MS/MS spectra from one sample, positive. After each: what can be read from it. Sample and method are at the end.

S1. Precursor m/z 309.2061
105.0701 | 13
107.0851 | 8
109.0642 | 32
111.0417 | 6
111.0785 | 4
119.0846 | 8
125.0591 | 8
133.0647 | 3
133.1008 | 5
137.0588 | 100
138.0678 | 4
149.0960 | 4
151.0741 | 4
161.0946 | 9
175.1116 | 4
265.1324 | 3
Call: C18H29O4+; most likely C18H28O4 as [M+H]+. No structure assigned. Elutes at 744 s.
Peak formulas, by exact mass: 105.0701 C8H9+ | 107.0851 C8H11+ | 109.0642 C7H9O+ | 119.0846 C9H11+ | 125.0591 C7H9O2+ | 137.0588 C8H9O2+ | 149.0960 C10H13O+ | 161.0946 C11H13O+ | 175.1116 C12H15O+

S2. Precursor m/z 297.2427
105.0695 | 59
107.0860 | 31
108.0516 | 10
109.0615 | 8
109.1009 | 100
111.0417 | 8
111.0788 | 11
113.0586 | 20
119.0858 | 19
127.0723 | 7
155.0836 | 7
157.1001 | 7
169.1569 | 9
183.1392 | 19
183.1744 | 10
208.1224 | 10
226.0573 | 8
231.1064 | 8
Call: C18H33O3+; most likely C18H32O3 as [M+H]+. No structure assigned. Elutes at 746 s.
Peak formulas, by exact mass: 105.0695 C8H9+ | 107.0860 C8H11+ | 109.1009 C8H13+ | 113.0586 C6H9O2+ | 119.0858 C9H11+ | 157.1001 C12H13+ | 183.1744 C12H23O+

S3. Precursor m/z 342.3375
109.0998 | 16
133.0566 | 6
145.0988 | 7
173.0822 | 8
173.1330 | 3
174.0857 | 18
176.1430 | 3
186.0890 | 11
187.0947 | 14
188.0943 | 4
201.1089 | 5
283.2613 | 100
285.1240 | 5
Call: Best ion formula, uncertain: C21H44NO2+. Elutes at 746 s.
Peak formulas, by exact mass: 283.2613 C18H35O2+ loss of C3H9N

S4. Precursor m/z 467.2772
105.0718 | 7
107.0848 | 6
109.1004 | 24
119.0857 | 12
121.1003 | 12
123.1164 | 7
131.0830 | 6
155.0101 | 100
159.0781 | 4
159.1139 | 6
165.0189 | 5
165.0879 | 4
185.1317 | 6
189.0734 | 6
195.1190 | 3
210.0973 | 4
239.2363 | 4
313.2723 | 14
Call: Fragments with one fitting formula: 123.1164 C9H15+, 119.0857 C9H11+, 109.1004 C8H13+, 107.0848 C8H11+. Elutes at 751 s.

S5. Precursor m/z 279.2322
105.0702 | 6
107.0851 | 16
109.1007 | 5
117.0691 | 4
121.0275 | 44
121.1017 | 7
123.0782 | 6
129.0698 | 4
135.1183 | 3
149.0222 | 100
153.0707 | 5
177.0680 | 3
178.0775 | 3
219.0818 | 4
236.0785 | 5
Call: Best ion formula, uncertain: C18H31O2+. Much of the strong signal is not assigned to this ion. Elutes at 753 s.

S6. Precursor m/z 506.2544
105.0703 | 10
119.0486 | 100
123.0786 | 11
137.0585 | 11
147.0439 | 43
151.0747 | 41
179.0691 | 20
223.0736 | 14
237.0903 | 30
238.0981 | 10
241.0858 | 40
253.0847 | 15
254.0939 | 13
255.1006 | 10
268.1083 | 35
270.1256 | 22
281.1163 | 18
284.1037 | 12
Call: Best ion formula, uncertain: C30H36NO6+. Elutes at 756 s.
Peak formulas, by exact mass: 105.0703 C8H9+ | 119.0486 C8H7O+ | 137.0585 C8H9O2+ | 147.0439 C9H7O2+ | 151.0747 C9H11O2+ | 179.0691 C10H11O3+ | 223.0736 C15H11O2+ | 237.0903 C16H13O2+ | 241.0858 C15H13O3+ | 253.0847 C16H13O3+ | 254.0939 C16H14O3+• | 255.1006 C16H15O3+ | 268.1083 C17H16O3+• | 270.1256 C20H16N+ | 281.1163 C18H17O3+ | 284.1037 C17H16O4+•

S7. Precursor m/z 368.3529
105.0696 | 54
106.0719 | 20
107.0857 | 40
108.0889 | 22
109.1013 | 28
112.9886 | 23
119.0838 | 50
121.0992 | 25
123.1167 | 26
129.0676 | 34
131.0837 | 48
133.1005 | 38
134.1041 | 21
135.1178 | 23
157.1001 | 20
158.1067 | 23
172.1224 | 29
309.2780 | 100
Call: Best ion formula, uncertain: C23H46NO2+. Much of the strong signal is not assigned to this ion. Elutes at 756 s.

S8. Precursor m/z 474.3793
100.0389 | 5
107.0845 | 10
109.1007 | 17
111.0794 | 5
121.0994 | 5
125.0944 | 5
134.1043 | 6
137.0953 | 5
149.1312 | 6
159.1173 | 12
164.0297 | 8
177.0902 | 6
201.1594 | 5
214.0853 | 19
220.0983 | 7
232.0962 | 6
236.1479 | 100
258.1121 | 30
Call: Best ion formula, uncertain: C26H52NO6+. Elutes at 758 s.
Peak formulas, by exact mass: 100.0389 C4H6NO2+ | 107.0845 C8H11+ | 109.1007 C8H13+ | 111.0794 C7H11O+ | 137.0953 C9H13O+ | 149.1312 C11H17+ | 159.1173 C12H15+ | 177.0902 C11H13O2+ | 236.1479 C10H22NO5+

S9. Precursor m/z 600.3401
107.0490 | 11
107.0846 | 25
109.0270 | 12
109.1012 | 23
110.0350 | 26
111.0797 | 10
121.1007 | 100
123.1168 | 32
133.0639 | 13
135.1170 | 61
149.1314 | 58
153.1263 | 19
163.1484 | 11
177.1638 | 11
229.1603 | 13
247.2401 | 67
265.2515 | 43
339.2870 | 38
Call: Ranked ion formulas (unconfirmed): C30H50NO11+ (score 0.27, explains 90%). Fragments with one fitting formula: 163.1484 C12H19+, 149.1314 C11H17+, 135.1170 C10H15+, 123.1168 C9H15+, 109.1012 C8H13+, 107.0846 C8H11+, 107.0490 C7H7O+. Elutes at 760 s.

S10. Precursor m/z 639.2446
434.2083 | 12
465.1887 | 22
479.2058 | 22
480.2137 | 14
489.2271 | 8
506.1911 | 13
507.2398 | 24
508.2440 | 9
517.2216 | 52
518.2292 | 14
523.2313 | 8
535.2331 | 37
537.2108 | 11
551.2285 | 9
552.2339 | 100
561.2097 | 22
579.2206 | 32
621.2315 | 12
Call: C35H35N4O8+; most likely C35H34N4O8 as [M+H]+. No structure assigned. Elutes at 764 s.
Peak formulas, by exact mass: 506.1911 C27H28N3O7+ | 507.2398 C31H31N4O3+ | 537.2108 C31H29N4O5+ | 551.2285 C32H31N4O5+ loss of C3H4O3 | 561.2097 C33H29N4O5+ loss of C2H6O3 | 579.2206 C33H31N4O6+ loss of C2H4O2 | 621.2315 C35H33N4O7+ loss of H2O

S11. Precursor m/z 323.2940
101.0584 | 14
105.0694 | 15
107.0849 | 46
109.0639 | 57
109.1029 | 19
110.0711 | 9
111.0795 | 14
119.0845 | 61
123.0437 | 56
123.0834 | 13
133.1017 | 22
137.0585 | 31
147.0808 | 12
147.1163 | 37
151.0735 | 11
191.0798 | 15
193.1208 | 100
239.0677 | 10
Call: Fragments with one fitting formula: 119.0845 C9H11+, 107.0849 C8H11+, 105.0694 C8H9+. Elutes at 766 s.

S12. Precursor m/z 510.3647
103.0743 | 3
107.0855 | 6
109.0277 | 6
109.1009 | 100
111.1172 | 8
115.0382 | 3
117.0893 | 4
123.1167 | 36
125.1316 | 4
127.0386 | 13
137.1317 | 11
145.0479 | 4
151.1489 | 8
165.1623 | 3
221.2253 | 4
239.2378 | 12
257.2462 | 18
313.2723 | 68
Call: A weak lead: MGMG 16:0, C25H48O9, [M+NH4]+. Elutes at 770 s.
Peak formulas, by exact mass: 107.0855 C8H11+ | 109.0277 C6H5O2+ | 109.1009 C8H13+ | 111.1172 C8H15+ | 123.1167 C9H15+ | 127.0386 C6H7O3+ | 137.1317 C10H17+ | 221.2253 C16H29+ | 257.2462 C16H33O2+ | 313.2723 C19H37O3+

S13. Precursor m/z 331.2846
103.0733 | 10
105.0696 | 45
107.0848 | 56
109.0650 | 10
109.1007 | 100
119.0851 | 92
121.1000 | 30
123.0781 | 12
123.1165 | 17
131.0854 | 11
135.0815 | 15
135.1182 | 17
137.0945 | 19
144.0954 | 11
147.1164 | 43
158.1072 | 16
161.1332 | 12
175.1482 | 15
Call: C19H39O4+; most likely C19H38O4 as [M+H]+. No structure assigned. Elutes at 770 s.
Peak formulas, by exact mass: 105.0696 C8H9+ | 107.0848 C8H11+ | 109.0650 C7H9O+ | 109.1007 C8H13+ | 119.0851 C9H11+ | 123.1165 C9H15+ | 131.0854 C10H11+ | 147.1164 C11H15+ | 175.1482 C13H19+

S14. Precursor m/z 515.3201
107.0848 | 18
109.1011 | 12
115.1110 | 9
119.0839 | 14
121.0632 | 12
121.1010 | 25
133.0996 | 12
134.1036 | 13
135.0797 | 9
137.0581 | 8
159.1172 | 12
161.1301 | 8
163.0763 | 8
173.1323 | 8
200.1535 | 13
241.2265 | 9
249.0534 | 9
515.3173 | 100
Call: A weak lead: MGMG 16:0, C25H48O9, [M+Na]+. This ion alone may not settle the call. Elutes at 772 s.
Peak formulas, by exact mass: 107.0848 C8H11+ | 109.1011 C8H13+ | 115.1110 C7H15O+ | 135.0797 C9H11O+ | 159.1172 C12H15+ | 173.1323 C13H17+ | 515.3173 C25H48NaO9+ (precursor)

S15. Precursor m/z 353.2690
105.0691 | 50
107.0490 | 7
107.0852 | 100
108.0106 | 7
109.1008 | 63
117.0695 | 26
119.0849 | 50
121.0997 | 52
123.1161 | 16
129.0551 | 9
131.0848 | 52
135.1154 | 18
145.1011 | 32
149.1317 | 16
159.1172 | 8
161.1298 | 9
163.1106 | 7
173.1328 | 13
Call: Probably MG 18:3, C21H36O4, as [M+H]+. Elutes at 775 s.
Peak formulas, by exact mass: 105.0691 C8H9+ | 107.0490 C7H7O+ | 107.0852 C8H11+ | 109.1008 C8H13+ | 117.0695 C9H9+ | 119.0849 C9H11+ | 123.1161 C9H15+ | 129.0551 C6H9O3+ | 131.0848 C10H11+ | 135.1154 C10H15+ | 145.1011 C11H13+ | 149.1317 C11H17+ | 159.1172 C12H15+ | 163.1106 C11H15O+ | 173.1328 C13H17+

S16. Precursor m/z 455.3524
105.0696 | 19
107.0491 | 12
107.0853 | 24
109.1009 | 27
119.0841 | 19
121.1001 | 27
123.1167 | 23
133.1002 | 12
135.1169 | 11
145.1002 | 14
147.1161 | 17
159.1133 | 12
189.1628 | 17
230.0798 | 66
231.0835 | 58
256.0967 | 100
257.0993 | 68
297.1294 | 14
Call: C30H47O3+; most likely C30H46O3 as [M+H]+. No structure assigned. Much of the strong signal is not assigned to this ion. Elutes at 781 s.

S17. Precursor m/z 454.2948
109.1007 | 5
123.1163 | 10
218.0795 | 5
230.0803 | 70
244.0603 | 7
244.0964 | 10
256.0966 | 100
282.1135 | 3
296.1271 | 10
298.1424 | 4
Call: [M+H]+ of C28H39NO4; a weak lead is sambutoxin, CCC(C)CC(C)C=C(C)C1OC(c2c(O)c(-c3ccc(O)cc3)cn(C)c2=O)CCC1C or something close to it. Elutes at 781 s.
Peak formulas, by exact mass: 109.1007 C8H13+ | 123.1163 C9H15+ | 218.0795 C12H12NO3+ | 230.0803 C13H12NO3+ | 244.0603 C13H10NO4+ | 244.0964 C14H14NO3+ | 256.0966 C15H14NO3+ | 296.1271 C18H18NO3+ | 298.1424 C18H20NO3+
Chance of each structure for C28H39NO4 [M+H]+: 0.39 sambutoxin, CCC(C)CC(C)C=C(C)C1OC(c2c(O)c(-c3ccc(O)cc3)cn(C)c2=O)CCC1C | 0.61 none of these

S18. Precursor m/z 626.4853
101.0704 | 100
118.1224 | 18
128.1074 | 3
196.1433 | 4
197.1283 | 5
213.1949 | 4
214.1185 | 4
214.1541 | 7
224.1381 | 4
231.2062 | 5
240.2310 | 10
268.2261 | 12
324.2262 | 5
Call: Best ion formula, uncertain: C33H64N5O6+. Elutes at 782 s.
Peak formulas, by exact mass: 101.0704 C4H9N2O+ | 118.1224 C6H16NO+ | 196.1433 C10H18N3O+ | 197.1283 C10H17N2O2+ | 213.1949 C12H25N2O+ | 214.1185 C9H16N3O3+ | 214.1541 C10H20N3O2+ | 224.1381 C11H18N3O2+ | 231.2062 C12H27N2O2+ | 240.2310 C15H30NO+ | 268.2261 C16H30NO2+ | 324.2262 C17H30N3O3+

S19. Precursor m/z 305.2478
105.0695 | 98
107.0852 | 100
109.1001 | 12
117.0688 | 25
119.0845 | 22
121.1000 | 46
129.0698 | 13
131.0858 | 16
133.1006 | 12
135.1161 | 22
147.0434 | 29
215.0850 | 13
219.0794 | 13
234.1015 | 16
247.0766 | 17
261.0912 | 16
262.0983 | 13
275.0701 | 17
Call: Best ion formula, uncertain: C20H33O2+. Elutes at 784 s.
Peak formulas, by exact mass: 105.0695 C8H9+ | 107.0852 C8H11+ | 109.1001 C8H13+ | 117.0688 C9H9+ | 119.0845 C9H11+ | 129.0698 C10H9+ | 131.0858 C10H11+ | 135.1161 C10H15+

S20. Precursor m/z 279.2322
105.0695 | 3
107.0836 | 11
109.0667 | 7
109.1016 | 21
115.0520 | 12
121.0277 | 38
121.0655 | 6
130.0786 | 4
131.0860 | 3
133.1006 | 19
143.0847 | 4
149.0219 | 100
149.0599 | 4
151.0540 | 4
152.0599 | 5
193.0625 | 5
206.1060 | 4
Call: Best ion formula, uncertain: C18H31O2+. Much of the strong signal is not assigned to this ion. Elutes at 787 s.

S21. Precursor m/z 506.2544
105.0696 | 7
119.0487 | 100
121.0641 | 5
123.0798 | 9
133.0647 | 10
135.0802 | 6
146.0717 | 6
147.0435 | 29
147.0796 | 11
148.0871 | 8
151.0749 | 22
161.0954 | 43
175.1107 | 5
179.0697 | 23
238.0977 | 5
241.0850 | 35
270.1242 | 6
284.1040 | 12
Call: [M+NH4]+ of C30H32O6; a weak lead is C=CCc1ccc(Oc2cc(CC=C)cc(OC)c2Oc2cc(CC=C)cc(OC)c2O)c(OC)c1 or something close to it. Elutes at 789 s.
Peak formulas, by exact mass: 105.0696 C8H9+ | 119.0487 C8H7O+ | 121.0641 C8H9O+ | 123.0798 C8H11O+ | 133.0647 C9H9O+ | 135.0802 C9H11O+ | 147.0435 C9H7O2+ | 147.0796 C10H11O+ | 151.0749 C9H11O2+ | 161.0954 C11H13O+ | 175.1107 C12H15O+ | 179.0697 C10H11O3+ | 241.0850 C15H13O3+ | 284.1040 C17H16O4+•
Chance of each structure for C30H32O6 [M+NH4]+: 0.20 C=CCc1ccc(Oc2cc(CC=C)cc(OC)c2Oc2cc(CC=C)cc(OC)c2O)c(OC)c1 | 0.80 none of these

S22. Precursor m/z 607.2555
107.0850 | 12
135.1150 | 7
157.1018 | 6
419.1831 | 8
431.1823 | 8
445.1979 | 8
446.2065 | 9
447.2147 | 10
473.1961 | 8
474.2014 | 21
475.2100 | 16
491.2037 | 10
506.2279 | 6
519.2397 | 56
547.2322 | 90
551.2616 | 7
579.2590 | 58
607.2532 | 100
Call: Best ion formula, uncertain: C35H35N4O6+. Elutes at 797 s.
Peak formulas, by exact mass: 107.0850 C8H11+ | 445.1979 C28H29O5+ | 446.2065 C26H28N3O4+ | 474.2014 C27H28N3O5+ | 519.2397 C32H31N4O3+ loss of C3H4O3 | 547.2322 C33H31N4O4+ loss of C2H4O2 | 551.2616 C33H35N4O4+ loss of C2O2 | 579.2590 C34H35N4O5+ loss of CO | 607.2532 C35H35N4O6+ (precursor)

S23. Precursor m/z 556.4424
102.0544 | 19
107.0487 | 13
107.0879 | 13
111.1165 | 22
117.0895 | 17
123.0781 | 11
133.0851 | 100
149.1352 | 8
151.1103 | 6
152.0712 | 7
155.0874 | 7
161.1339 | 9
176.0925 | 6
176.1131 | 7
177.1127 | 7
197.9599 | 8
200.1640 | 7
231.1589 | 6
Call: C28H62NO9+; most likely C28H58O9 as [M+NH4]+. No structure assigned. Likely class: Organooxygen compounds. Elutes at 797 s.
Peak formulas, by exact mass: 107.0487 C7H7O+ | 111.1165 C8H15+ | 151.1103 C10H15O+ | 200.1640 C11H22NO2+ | 231.1589 C12H23O4+
Chance of each structure for C28H58O9 [M+NH4]+: 0.49 Octaethylene glycol monododecyl ether, CCCCCCCCCCCCOCCOCCOCCOCCOCCOCCOCCOCCO | 0.05 CCCCCCOCCOCCOCCOCCOCCOCCOCCOCCOCCCCCC | 0.04 CCCCCCCCCCCCC(O)COCCOCCOCCOCCOCCOCCOCCO | 0.42 none of these

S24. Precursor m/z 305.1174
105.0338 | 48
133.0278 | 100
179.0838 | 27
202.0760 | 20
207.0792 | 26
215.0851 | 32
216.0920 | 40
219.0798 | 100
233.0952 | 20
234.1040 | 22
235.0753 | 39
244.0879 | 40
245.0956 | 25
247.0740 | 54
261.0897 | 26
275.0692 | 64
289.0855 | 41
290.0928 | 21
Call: C20H17O3+; most likely C20H16O3 as [M+H]+. No structure assigned. Elutes at 798 s.
Peak formulas, by exact mass: 105.0338 C7H5O+ | 133.0278 C8H5O2+ | 202.0760 C16H10+• | 207.0792 C15H11O+ loss of C5H6O2 | 215.0851 C17H11+ loss of C3H6O3 | 216.0920 C17H12+• | 219.0798 C16H11O+ loss of C4H6O2 | 233.0952 C17H13O+ loss of C3H4O2 | 234.1040 C17H14O+• | 235.0753 C16H11O2+ loss of C4H6O | 244.0879 C18H12O+• | 245.0956 C18H13O+ loss of C2H4O2 | 247.0740 C17H11O2+ loss of C3H6O | 261.0897 C18H13O2+ loss of C2H4O | 275.0692 C18H11O3+ loss of C2H6 | 289.0855 C19H13O3+ loss of CH4 | 290.0928 C19H14O3+•

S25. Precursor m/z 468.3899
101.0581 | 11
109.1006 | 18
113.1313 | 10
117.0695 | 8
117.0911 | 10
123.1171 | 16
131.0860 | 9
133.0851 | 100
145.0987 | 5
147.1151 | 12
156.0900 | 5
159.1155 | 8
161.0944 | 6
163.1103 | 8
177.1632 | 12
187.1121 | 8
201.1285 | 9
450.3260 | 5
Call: C24H54NO7+; most likely C24H50O7 as [M+NH4]+. No structure assigned. Elutes at 799 s.
Peak formulas, by exact mass: 109.1006 C8H13+ | 113.1313 C8H17+ | 117.0695 C9H9+ | 117.0911 C6H13O2+ | 123.1171 C9H15+ | 131.0860 C10H11+ | 159.1155 C12H15+ | 163.1103 C11H15O+ | 177.1632 C13H21+ | 187.1121 C13H15O+
Chance of each structure for C24H50O7 [M+NH4]+: 0.38 Hexaethylene glycol monododecyl ether, CCCCCCCCCCCCOCCOCCOCCOCCOCCOCCO | 0.04 CCCCCCCCCCCCC(O)COCCOCCOCCOCCOCCO | 0.58 none of these

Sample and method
Organism: Oldenlandia diffusa
Mass spectrometer: 6545 Q-TOF LC/MS
Study design: Herbal medicine extract of Oldenlandia diffusa (BHSSC) was prepared with 50% ethanol and profiled by LC-Q-TOF in positive ion mode. Five replicate data-dependent acquisition runs are provided with no comparison groups.
Preparation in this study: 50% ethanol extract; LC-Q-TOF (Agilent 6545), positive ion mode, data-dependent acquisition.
This injection: material: herbal medicine (traditional Chinese medicine) extract; extract: 50% ethanol
Study: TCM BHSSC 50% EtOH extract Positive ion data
